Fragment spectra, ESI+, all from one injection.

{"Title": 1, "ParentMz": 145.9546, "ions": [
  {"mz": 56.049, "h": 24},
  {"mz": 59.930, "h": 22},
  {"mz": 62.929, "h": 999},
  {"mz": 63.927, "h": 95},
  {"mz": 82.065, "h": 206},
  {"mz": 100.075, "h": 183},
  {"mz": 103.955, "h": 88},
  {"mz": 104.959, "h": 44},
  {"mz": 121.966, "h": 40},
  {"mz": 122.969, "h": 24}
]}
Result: Formula: undetermined. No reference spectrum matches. It comes off at 14.2 min.

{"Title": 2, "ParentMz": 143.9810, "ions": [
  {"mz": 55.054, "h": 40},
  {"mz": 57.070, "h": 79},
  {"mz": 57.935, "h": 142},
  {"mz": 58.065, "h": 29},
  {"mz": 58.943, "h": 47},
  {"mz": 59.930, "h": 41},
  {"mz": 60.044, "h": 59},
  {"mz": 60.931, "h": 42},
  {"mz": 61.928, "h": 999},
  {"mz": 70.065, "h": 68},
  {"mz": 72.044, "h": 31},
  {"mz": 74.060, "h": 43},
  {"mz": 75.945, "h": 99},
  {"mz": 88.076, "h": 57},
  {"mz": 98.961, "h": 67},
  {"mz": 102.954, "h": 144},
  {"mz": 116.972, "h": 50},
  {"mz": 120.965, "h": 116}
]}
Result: Likely inorganic or metal-containing ion. It comes off at 14.2 min.

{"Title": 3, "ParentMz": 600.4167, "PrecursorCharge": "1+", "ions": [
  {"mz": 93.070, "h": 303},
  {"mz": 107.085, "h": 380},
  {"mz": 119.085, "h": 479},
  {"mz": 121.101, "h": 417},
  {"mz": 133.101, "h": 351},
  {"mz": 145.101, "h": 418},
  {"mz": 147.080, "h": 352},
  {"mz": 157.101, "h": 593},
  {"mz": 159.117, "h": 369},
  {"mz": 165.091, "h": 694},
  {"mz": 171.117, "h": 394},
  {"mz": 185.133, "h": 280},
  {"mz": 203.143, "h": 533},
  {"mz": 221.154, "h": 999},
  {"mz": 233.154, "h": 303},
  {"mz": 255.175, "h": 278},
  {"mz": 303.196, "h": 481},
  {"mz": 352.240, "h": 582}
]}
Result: By mass alone: 171.117 C13H15+, 159.117 C12H15+, 157.101 C12H13+, 145.101 C11H13+, 133.101 C10H13+, 121.101 C9H13+, 119.085 C9H11+, 107.085 C8H11+, 93.070 C7H9+. Formula candidates: C36H59NO4P+ (score 0.08, explains 100%). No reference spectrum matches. It comes off at 14.2 min.

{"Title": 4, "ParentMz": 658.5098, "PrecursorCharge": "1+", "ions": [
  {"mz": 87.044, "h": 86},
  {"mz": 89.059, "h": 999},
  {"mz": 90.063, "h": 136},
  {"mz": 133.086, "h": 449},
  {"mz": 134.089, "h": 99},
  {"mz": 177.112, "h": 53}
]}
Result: C33H72NO11+; most likely C33H68O11 as [M+NH4]+. No structure assigned. Class: Organooxygen compounds. It comes off at 14.3 min.
Structure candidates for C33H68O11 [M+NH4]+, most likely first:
  CCCCCCCCCCCC(C)OCCOCCOCCOCCOCCOCCOCCOCCOCCOCCO: 0.21
  C13-Alcohol-10-ethoxylate, CCCCCCCCCCCCCOCCOCCOCCOCCOCCOCCOCCOCCOCCOCCO: 0.17
  something else: 0.62
Fragment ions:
  177.112 C8H17O4+
  133.086 C6H13O3+
  89.059 C4H9O2+
  87.044 C4H7O2+

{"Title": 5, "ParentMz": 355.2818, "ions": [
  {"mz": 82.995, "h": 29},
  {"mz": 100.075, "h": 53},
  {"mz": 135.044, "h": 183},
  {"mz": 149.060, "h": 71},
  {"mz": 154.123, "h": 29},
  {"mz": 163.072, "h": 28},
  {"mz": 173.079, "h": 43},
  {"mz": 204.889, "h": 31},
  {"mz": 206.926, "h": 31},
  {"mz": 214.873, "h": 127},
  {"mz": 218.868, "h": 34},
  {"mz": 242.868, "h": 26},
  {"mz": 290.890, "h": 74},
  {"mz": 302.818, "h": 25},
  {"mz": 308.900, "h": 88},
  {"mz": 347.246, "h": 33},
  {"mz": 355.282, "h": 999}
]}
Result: Tentative composition C19H40NaO4+. This ion alone may not settle the call. It comes off at 14.4 min.

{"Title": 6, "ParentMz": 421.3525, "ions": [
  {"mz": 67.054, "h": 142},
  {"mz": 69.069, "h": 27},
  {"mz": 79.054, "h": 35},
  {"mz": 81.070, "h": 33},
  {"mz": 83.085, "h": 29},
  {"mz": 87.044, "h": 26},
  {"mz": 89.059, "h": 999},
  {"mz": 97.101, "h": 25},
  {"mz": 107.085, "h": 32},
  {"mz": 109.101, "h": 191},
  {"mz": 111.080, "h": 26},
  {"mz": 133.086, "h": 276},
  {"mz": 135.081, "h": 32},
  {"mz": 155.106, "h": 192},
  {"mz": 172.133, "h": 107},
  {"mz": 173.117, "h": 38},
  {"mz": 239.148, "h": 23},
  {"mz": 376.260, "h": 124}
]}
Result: C23H49O6+; most likely C23H48O6 as [M+H]+. No structure assigned. Class: Organooxygen compounds. It comes off at 14.4 min.
Structure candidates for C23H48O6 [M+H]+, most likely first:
  2-[2-[2-[2-(2-tridecoxyethoxy)ethoxy]ethoxy]ethoxy]ethanol, CCCCCCCCCCCCCOCCOCCOCCOCCOCCO: 0.24
  something else: 0.76
Fragment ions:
  155.106 C9H15O2+
  109.101 C8H13+
  67.054 C5H7+

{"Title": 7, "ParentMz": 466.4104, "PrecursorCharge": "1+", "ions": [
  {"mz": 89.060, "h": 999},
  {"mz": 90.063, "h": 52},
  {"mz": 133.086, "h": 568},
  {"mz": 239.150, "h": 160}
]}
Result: Tentative composition C25H56NO6+. It comes off at 14.4 min.

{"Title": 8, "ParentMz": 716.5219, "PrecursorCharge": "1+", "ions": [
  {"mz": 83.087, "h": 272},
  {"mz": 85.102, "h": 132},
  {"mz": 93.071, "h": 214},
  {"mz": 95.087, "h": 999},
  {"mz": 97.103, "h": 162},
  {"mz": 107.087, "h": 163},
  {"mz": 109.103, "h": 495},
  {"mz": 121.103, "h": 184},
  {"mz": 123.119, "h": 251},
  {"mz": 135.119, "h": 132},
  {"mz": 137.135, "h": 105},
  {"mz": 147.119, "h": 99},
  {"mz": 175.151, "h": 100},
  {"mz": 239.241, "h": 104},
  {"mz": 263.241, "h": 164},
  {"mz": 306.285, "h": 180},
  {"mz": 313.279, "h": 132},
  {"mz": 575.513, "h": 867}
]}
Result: Composition C39H75NO8P+; not identified further. It comes off at 14.4 min.

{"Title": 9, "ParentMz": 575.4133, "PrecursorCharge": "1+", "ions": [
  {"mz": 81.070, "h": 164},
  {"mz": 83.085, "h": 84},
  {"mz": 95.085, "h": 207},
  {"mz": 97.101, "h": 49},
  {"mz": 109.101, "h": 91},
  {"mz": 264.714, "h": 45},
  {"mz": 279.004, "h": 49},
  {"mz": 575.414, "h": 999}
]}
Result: C29H60NaO9+; most likely C29H60O9 as [M+Na]+. No structure assigned. This ion alone may not settle the call. It comes off at 14.4 min.
Fragment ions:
  575.414 C29H60NaO9+ (precursor)
  109.101 C8H13+
  97.101 C7H13+
  95.085 C7H11+
  83.085 C6H11+
  81.070 C6H9+

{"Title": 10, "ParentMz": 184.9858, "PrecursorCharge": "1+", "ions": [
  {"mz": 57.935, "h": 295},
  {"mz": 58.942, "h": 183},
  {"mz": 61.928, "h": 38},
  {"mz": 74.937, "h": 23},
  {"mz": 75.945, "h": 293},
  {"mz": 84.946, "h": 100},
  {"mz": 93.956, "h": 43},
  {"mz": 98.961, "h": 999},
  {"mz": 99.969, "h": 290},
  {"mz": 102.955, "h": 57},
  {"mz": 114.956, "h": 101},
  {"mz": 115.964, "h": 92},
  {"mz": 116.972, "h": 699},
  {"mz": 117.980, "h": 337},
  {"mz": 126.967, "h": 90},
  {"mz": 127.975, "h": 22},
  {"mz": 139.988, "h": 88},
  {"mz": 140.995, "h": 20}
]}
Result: Likely inorganic or metal-containing ion. It comes off at 14.4 min.

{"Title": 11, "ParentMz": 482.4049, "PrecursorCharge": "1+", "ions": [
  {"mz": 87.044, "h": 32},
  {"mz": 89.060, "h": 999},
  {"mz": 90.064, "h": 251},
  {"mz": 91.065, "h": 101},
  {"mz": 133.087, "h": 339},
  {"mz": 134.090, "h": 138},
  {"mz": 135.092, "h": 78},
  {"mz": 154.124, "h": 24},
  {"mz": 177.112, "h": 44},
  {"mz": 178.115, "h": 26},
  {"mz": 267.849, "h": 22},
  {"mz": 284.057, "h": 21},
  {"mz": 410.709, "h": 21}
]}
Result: Tentative composition C25H56NO7+. The call may need more than this one scan. It comes off at 14.4 min.
Structure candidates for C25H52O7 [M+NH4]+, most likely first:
  CCCCCCCCCCCCCOCCOCCOCCOCCOCCOCCO: 0.14
  CCCCCCCCCCCC(C)OCCOCCOCCOCCOCCOCCO (in silico): 0.03
  something else: 0.83

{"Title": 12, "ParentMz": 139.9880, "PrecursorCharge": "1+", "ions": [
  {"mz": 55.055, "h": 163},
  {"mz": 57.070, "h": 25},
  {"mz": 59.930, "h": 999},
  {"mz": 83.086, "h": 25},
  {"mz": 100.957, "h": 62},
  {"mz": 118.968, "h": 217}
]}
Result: Likely inorganic or metal-containing ion. A better scan would help confirm this. It comes off at 14.5 min.

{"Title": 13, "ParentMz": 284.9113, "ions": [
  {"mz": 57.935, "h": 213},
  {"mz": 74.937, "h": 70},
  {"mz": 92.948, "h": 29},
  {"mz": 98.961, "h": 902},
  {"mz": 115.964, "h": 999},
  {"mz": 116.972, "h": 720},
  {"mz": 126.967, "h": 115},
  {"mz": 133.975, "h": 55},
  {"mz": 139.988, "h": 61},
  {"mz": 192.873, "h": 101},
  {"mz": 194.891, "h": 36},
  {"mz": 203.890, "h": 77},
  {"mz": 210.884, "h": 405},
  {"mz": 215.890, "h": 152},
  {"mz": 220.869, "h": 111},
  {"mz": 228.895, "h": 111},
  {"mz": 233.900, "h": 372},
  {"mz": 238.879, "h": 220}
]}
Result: Likely inorganic or metal-containing ion. It comes off at 14.5 min.

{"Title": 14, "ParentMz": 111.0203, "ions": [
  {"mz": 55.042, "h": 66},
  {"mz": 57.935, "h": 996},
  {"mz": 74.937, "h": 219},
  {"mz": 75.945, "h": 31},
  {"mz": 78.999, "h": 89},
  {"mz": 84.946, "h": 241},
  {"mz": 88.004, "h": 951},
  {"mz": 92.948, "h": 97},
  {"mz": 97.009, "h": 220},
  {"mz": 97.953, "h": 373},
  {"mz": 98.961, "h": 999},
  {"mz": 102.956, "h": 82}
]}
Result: Likely inorganic or metal-containing ion. It comes off at 14.6 min.

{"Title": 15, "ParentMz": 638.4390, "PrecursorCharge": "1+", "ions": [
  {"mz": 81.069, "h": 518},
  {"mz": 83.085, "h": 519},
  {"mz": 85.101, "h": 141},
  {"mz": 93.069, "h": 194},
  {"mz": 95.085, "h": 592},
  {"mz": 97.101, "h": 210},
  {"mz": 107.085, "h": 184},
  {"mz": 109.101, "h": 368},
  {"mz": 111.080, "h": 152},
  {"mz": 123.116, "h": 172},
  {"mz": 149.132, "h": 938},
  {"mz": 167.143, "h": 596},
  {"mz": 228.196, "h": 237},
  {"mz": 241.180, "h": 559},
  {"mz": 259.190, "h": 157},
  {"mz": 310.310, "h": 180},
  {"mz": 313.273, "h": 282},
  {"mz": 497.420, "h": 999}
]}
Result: Tentatively the lipid PE 27:0;O (C32H64NO9P, [M+H]+). It comes off at 14.6 min.
Fragment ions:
  497.420 C30H57O5+
  313.273 C19H37O3+
  310.310 C20H40NO+
  259.190 C14H27O4+
  241.180 C14H25O3+
  228.196 C13H26NO2+
  167.143 C11H19O+
  149.132 C11H17+
  123.116 C9H15+
  111.080 C7H11O+
  109.101 C8H13+
  107.085 C8H11+
  97.101 C7H13+
  95.085 C7H11+
  93.069 C7H9+
  85.101 C6H13+
  83.085 C6H11+
  81.069 C6H9+

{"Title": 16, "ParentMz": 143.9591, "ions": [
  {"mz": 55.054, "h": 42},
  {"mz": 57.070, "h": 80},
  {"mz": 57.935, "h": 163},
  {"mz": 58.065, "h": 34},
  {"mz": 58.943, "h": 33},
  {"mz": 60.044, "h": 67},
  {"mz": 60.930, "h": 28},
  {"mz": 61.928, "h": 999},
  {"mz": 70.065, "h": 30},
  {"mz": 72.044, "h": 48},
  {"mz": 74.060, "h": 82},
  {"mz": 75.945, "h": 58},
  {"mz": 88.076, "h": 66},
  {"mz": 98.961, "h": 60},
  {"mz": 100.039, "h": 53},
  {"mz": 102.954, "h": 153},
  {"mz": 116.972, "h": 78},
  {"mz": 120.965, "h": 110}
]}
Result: Likely inorganic or metal-containing ion. It comes off at 14.7 min.

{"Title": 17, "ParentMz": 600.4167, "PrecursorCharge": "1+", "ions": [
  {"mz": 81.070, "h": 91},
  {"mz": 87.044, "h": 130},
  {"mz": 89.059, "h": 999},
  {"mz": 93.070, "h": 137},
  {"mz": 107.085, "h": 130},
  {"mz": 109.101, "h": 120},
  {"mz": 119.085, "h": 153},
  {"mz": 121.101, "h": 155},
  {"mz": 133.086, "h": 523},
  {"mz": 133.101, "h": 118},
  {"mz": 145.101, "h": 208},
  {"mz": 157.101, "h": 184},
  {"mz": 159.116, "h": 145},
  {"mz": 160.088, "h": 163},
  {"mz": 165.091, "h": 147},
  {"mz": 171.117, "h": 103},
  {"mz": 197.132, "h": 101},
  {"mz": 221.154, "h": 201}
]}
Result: By mass alone: 171.117 C13H15+, 165.091 C10H13O2+, 159.116 C12H15+, 157.101 C12H13+, 145.101 C11H13+, 133.101 C10H13+, 133.086 C6H13O3+, 121.101 C9H13+, 119.085 C9H11+, 109.101 C8H13+, 107.085 C8H11+, 93.070 C7H9+, 89.059 C4H9O2+, 87.044 C4H7O2+, 81.070 C6H9+. Formula: undetermined. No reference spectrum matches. It comes off at 14.7 min.

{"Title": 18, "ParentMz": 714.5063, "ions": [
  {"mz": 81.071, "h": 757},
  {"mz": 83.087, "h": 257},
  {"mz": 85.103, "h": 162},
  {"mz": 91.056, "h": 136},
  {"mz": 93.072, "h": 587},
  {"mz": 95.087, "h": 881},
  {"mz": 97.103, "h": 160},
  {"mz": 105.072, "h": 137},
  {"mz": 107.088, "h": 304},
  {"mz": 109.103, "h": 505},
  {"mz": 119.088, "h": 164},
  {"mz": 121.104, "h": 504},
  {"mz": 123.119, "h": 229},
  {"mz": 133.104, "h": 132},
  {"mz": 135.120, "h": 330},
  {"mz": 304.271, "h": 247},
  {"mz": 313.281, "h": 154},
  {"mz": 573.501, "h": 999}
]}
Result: Tentative composition C39H73NO8P+. Much of the strong signal is not assigned to this ion. It comes off at 14.8 min.

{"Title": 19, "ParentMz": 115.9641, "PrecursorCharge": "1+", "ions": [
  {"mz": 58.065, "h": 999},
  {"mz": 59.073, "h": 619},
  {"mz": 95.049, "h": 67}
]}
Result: Probably not a sample metabolite as such: nickel adduct ion, NiC2H4NO+. A better scan would help confirm this. It comes off at 14.8 min.

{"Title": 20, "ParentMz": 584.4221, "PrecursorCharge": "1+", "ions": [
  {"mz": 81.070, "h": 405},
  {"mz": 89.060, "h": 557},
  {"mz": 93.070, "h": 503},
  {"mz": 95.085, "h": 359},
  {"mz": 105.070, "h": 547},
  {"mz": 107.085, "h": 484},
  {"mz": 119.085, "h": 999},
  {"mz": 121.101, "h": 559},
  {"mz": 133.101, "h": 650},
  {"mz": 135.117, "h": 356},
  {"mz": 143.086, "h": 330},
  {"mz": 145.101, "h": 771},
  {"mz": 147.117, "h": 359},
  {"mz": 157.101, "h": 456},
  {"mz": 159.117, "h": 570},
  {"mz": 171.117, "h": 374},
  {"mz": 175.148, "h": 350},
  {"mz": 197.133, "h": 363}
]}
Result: By mass alone: 171.117 C13H15+, 159.117 C12H15+, 157.101 C12H13+, 147.117 C11H15+, 145.101 C11H13+, 143.086 C11H11+, 135.117 C10H15+, 133.101 C10H13+, 121.101 C9H13+, 119.085 C9H11+, 107.085 C8H11+, 105.070 C8H9+, 95.085 C7H11+, 93.070 C7H9+, 89.060 C4H9O2+, 81.070 C6H9+. Formula: undetermined. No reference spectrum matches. It comes off at 14.8 min.

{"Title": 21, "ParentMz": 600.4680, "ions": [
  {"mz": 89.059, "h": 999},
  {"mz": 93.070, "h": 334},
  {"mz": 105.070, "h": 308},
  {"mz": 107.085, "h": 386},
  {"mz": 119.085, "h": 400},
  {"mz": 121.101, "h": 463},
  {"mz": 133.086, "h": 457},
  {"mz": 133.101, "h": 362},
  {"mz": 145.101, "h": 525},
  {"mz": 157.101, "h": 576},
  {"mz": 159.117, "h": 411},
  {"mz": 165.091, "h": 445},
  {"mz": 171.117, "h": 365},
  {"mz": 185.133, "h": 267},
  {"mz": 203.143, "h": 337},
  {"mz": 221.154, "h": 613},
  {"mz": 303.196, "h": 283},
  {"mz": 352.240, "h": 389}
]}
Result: [M+NH4]+ of C30H62O10; a weak lead is Polidocanol, CCCCCCCCCCCCOCCOCCOCCOCCOCCOCCOCCOCCOCCO or something close to it. A better scan would help confirm this. It comes off at 14.8 min.
Structure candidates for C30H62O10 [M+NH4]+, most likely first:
  Polidocanol, CCCCCCCCCCCCOCCOCCOCCOCCOCCOCCOCCOCCOCCO: 0.32
  something else: 0.68
Fragment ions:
  221.154 C14H21O2+
  203.143 C14H19O+
  185.133 C14H17+
  171.117 C13H15+
  165.091 C10H13O2+
  159.117 C12H15+
  157.101 C12H13+
  145.101 C11H13+
  133.101 C10H13+
  133.086 C6H13O3+
  121.101 C9H13+
  119.085 C9H11+
  107.085 C8H11+
  105.070 C8H9+
  93.070 C7H9+
  89.059 C4H9O2+

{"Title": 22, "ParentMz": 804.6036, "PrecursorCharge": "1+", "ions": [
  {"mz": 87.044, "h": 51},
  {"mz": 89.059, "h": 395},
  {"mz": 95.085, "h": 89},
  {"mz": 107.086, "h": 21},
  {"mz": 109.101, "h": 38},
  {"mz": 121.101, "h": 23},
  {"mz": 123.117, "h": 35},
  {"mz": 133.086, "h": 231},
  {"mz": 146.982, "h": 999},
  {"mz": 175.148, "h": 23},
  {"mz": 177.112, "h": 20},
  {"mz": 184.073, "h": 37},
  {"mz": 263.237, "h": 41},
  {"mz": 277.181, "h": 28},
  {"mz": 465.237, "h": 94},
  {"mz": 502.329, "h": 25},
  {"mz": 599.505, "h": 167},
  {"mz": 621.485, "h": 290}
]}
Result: By mass alone: 133.086 C6H13O3+, 95.085 C7H11+, 89.059 C4H9O2+, 87.044 C4H7O2+. Formula: undetermined. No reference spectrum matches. It comes off at 14.8 min.

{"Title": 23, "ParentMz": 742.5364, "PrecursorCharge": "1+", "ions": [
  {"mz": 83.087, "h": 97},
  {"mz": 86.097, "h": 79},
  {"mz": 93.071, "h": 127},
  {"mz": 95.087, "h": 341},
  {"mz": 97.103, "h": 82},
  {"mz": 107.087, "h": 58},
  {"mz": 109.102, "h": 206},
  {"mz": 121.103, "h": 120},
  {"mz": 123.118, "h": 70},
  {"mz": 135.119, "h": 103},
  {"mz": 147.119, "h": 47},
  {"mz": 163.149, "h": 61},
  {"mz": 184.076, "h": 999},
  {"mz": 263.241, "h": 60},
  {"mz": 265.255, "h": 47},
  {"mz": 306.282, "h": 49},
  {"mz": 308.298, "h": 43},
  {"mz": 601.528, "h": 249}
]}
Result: Tentative composition C41H77NO8P+. A better scan would help confirm this. It comes off at 14.8 min.
Fragment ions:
  184.076 C12H10NO+

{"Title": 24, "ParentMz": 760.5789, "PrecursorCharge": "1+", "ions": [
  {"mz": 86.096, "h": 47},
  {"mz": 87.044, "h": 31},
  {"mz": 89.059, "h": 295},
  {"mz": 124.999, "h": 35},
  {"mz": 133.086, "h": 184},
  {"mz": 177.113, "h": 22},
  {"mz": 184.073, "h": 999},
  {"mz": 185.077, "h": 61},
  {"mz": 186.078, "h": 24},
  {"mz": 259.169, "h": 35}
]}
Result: Probably PC 34:2, C42H80NO8P, as [M+H]+. What was isolated is the M+2 isotope of that ion. It comes off at 14.8 min.

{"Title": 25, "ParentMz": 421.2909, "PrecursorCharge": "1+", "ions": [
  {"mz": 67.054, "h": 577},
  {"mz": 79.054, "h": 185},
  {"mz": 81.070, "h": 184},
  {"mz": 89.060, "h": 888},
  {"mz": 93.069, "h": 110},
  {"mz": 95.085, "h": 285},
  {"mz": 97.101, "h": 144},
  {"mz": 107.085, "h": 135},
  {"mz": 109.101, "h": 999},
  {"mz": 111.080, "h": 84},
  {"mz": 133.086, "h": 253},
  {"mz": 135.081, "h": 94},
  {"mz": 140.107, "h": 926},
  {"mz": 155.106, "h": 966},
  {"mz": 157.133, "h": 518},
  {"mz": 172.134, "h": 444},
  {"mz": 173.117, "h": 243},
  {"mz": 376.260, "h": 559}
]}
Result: By mass alone: 173.117 C9H17O3+, 172.134 C9H18NO2+, 157.133 C8H17N2O+, 155.106 C9H15O2+, 140.107 C8H14NO+, 135.081 C9H11O+, 133.086 C6H13O3+, 111.080 C7H11O+, 109.101 C8H13+, 107.085 C8H11+, 97.101 C7H13+, 95.085 C7H11+, 93.069 C7H9+, 89.060 C4H9O2+, 81.070 C6H9+, 79.054 C6H7+, 67.054 C5H7+. Formula candidates: C20H41N2O7+ (score 0.40, explains 93%). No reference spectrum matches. It comes off at 14.9 min.

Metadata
Source: Piper
Mass spectrometer: Orbitrap ID-X
Preparation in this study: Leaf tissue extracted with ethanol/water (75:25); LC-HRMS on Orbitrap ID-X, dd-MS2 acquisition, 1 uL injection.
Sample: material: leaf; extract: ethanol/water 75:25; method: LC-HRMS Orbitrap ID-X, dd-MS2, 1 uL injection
Data set: Piper Plants LC-HRMS Screening
Keywords: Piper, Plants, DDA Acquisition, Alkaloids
